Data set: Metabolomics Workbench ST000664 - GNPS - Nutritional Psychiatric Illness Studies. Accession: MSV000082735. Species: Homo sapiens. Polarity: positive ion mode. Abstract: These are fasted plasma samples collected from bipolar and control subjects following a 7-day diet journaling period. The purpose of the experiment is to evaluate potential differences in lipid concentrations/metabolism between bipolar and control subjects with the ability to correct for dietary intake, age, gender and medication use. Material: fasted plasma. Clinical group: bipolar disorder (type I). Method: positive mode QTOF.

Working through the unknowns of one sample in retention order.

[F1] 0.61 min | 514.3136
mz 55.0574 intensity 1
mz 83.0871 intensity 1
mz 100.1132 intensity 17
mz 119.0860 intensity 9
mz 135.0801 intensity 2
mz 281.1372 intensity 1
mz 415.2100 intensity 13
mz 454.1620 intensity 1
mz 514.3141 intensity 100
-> Tentative formulas, best first: C30H44NO6+ 0.45. Low-mass fragments fit 119.0860 C9H11+, 100.1132 C6H14N+.

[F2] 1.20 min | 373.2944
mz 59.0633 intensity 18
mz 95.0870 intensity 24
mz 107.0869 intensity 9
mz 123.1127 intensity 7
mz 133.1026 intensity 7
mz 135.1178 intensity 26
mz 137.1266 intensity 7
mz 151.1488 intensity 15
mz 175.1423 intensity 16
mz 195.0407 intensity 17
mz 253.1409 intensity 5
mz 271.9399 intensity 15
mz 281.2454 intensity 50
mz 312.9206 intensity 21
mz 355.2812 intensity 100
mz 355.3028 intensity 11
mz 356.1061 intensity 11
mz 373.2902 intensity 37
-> Low-mass fragments fit 151.1488 C11H19+, 135.1178 C10H15+, 133.1026 C10H13+, 107.0869 C8H11+.

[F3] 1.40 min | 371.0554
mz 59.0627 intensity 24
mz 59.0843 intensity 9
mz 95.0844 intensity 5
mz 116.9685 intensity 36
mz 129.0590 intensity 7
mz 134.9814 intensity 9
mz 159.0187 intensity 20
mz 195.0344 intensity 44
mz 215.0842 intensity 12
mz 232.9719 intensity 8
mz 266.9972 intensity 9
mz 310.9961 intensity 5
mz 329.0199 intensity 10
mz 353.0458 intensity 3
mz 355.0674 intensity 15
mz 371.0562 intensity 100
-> Reads as metal adduct ion. A better scan would help confirm this. Confidence 0.64.

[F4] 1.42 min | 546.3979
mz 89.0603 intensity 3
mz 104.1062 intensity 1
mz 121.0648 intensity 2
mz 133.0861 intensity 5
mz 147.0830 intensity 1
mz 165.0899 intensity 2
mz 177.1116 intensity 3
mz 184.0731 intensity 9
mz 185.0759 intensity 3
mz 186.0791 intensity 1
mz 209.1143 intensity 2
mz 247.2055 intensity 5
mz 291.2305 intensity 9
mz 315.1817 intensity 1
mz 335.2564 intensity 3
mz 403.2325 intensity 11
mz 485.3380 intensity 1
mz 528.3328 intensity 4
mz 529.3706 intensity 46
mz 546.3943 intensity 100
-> Low-mass fragments fit 89.0603 C4H9O2+.

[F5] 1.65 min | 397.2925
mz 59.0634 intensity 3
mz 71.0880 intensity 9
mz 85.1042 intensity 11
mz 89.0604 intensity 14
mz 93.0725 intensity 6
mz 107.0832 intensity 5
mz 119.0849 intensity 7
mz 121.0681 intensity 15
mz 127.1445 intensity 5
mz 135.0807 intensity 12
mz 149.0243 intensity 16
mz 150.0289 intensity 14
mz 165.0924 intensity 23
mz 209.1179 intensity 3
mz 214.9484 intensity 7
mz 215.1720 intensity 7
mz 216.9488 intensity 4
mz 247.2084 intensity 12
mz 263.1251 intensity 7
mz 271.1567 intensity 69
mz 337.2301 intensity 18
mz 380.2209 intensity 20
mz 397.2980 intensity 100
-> The ion is C23H41O5+. This ion alone may not settle the call.

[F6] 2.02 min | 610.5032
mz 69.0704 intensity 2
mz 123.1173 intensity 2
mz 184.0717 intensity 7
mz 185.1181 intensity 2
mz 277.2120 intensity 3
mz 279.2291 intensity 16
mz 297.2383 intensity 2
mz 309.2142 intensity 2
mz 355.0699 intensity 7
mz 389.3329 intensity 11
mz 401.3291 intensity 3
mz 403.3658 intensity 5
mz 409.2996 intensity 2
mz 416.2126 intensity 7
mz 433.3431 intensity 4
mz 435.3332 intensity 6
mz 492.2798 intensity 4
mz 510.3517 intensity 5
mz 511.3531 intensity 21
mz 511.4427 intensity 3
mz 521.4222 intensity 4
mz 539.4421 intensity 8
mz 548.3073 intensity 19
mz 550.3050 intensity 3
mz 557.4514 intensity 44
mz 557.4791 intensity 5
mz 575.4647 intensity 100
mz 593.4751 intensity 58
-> Tentative composition C36H68NO6+. This ion alone may not settle the call. Confidence 0.64.
Annotated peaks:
  593.4751 = C36H65O6+ (NH3 lost)
  575.4647 = C36H63O5+ (H2O + NH3 lost)
  557.4791 = C33H65O6+ (C3H3N lost)

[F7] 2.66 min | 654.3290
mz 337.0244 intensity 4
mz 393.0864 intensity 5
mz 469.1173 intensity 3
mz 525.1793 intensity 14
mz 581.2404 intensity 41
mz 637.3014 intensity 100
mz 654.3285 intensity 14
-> Tentatively CC(C)(C)c1ccc(OP2(=O)OCC3(CO2)COP(=O)(Oc2ccc(C(C)(C)C)cc2C(C)(C)C)OC3)c(C(C)(C)C)c1 (C33H50O8P2, [M+NH4]+). Confidence 0.63.
Annotated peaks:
  654.3285 = C33H54NO8P2+ (precursor)
  637.3014 = C33H51O8P2+ (NH3 lost)
  581.2404 = C29H43O8P2+ (C4H11N lost)
  525.1793 = C25H35O8P2+
  393.0864 = C15H23O8P2+
Chance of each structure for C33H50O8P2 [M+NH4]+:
  CC(C)(C)c1ccc(OP2(=O)OCC3(CO2)COP(=O)(Oc2ccc(C(C)(C)C)cc2C(C)(C)C)OC3)c(C(C)(C)C)c1, p=63%
  other, p=37%

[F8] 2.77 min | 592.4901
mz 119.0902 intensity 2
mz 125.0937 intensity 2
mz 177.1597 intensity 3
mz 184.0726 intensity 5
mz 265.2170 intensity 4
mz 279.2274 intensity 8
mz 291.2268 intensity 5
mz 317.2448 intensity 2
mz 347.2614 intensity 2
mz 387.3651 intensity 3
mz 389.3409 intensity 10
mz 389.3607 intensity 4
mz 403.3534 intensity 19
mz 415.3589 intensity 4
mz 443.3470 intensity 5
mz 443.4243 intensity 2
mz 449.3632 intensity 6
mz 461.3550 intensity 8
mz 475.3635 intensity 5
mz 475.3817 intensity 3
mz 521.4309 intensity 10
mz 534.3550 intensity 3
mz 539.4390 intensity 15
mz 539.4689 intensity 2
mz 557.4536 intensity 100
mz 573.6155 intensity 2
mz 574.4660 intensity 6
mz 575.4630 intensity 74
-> Tentative composition C36H66NO5+. This ion alone may not settle the call. Confidence 0.73.
Annotated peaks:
  557.4536 = C36H61O4+ (H2O + NH3 lost)
  449.3632 = C28H49O4+
  389.3409 = C26H45O2+
  265.2170 = C17H29O2+

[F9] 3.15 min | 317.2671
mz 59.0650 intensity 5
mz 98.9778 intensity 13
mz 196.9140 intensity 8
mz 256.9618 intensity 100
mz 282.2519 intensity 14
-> Tentative composition C18H37O4+. A better scan would help confirm this. Some main peaks are unassigned, so the spectrum may be mixed.

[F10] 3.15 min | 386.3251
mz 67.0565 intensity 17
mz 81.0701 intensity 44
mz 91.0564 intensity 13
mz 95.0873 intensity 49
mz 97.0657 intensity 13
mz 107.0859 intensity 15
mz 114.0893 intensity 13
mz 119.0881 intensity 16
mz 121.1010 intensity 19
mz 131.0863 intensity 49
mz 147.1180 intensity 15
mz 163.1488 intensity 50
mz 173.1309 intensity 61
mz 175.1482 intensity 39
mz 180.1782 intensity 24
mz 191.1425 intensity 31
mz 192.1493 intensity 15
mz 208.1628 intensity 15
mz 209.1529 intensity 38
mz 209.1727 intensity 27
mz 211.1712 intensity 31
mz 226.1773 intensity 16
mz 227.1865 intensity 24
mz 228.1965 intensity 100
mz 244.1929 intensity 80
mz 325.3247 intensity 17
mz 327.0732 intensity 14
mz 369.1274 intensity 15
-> Tentative composition C22H44NO4+. A better scan would help confirm this. Confidence 0.75.
Annotated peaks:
  244.1929 = C13H26NO3+
  228.1965 = C13H26NO2+
  211.1712 = C13H23O2+
  209.1529 = C13H21O2+
  191.1425 = C13H19O+
  175.1482 = C13H19+
  163.1488 = C12H19+
  147.1180 = C11H15+
  131.0863 = C10H11+
  121.1010 = C9H13+
  107.0859 = C8H11+
  97.0657 = C6H9O+
  81.0701 = C6H9+

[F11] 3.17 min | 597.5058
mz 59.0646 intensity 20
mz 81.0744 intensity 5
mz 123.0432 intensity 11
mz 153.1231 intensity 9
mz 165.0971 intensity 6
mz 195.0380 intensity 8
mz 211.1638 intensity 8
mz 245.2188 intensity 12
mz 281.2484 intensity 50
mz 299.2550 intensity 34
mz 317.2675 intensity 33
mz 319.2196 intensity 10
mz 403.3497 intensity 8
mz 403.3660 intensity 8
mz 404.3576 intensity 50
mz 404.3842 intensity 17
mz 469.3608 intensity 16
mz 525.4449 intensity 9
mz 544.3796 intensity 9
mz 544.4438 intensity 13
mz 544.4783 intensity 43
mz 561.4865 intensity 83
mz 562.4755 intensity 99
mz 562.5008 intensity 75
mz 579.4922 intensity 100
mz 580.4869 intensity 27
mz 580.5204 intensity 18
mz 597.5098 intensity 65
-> Tentative composition C36H69O6+.

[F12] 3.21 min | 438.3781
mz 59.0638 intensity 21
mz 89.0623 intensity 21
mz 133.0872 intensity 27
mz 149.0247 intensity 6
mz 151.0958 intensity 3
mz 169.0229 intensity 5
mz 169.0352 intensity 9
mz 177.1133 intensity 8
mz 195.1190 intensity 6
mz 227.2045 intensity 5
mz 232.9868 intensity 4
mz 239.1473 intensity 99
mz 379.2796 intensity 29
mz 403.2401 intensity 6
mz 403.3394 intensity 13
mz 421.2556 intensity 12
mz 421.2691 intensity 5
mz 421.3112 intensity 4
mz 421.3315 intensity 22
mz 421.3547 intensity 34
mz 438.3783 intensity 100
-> The ion is C23H52NO6+. A better scan would help confirm this.

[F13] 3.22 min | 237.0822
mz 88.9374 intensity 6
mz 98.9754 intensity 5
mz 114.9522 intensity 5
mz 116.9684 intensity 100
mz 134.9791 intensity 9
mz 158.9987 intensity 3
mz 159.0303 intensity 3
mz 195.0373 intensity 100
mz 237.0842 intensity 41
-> Probably not a sample metabolite as such: calcium adduct ion, CaC8H21O3S+. Confidence 0.93.

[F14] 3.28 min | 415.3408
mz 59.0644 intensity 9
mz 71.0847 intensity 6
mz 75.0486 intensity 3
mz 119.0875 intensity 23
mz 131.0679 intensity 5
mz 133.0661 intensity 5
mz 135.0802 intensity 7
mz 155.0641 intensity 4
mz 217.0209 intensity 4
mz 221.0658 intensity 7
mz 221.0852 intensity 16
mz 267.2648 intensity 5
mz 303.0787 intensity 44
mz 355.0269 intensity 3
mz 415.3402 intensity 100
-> Tentative composition C24H47O5+. A better scan would help confirm this.

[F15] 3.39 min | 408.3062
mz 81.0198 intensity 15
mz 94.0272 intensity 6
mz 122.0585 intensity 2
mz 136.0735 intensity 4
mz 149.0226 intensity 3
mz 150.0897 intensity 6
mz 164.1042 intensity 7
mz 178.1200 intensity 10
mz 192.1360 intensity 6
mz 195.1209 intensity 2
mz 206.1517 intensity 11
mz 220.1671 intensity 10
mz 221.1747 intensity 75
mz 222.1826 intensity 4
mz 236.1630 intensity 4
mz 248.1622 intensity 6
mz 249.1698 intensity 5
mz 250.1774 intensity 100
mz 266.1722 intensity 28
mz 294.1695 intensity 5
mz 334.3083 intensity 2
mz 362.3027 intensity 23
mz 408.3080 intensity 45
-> Tentative composition C22H43NNaO4+. This ion alone may not settle the call. Confidence 0.75.
Annotated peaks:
  408.3080 = C22H43NNaO4+ (precursor)
  362.3027 = C21H41NNaO2+ (CH2O2 lost)
  294.1695 = C14H25NNaO4+
  266.1722 = C13H25NNaO3+
  250.1774 = C13H25NNaO2+
  248.1622 = C13H23NNaO2+
  236.1630 = C12H23NNaO2+
  222.1826 = C12H25NNaO+
  221.1747 = C11H25O4+
  220.1671 = C12H23NNaO+
  206.1517 = C11H21NNaO+
  192.1360 = C10H19NNaO+
  178.1200 = C9H17NNaO+
  164.1042 = C8H15NNaO+
  150.0897 = C7H13NNaO+
  94.0272 = C3H5NNaO+

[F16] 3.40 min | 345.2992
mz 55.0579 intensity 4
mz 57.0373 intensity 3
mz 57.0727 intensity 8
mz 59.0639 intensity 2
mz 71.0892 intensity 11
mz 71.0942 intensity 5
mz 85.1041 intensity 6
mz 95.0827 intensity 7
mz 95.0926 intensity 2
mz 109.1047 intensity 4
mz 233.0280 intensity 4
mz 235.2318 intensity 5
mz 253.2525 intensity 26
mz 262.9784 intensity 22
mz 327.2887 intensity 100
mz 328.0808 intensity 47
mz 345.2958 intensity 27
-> Likely formula C20H40O4 ([M+H]+, ion C20H41O4+). Class: Glycerolipids. A better scan would help confirm this. Confidence 0.86.
Annotated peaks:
  327.2887 = C20H39O3+ (H2O lost)
  253.2525 = C17H33O+ (C3H8O3 lost)

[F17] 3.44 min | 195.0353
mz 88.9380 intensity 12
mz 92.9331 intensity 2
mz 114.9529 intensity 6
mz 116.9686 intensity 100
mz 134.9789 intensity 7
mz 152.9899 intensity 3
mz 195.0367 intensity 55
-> Reads as inorganic or metal-containing ion. Confidence 0.80.

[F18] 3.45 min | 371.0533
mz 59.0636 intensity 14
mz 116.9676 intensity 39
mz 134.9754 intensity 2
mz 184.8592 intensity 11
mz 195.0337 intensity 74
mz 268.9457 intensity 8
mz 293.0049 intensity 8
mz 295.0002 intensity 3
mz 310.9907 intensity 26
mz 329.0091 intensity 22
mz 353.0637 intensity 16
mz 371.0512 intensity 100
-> Reads as metal adduct ion. Confidence 0.78.

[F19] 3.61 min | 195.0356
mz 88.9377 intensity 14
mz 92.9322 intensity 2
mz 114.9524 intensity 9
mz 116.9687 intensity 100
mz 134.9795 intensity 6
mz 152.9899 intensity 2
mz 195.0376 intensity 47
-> Reads as inorganic or metal-containing ion. Confidence 0.80.
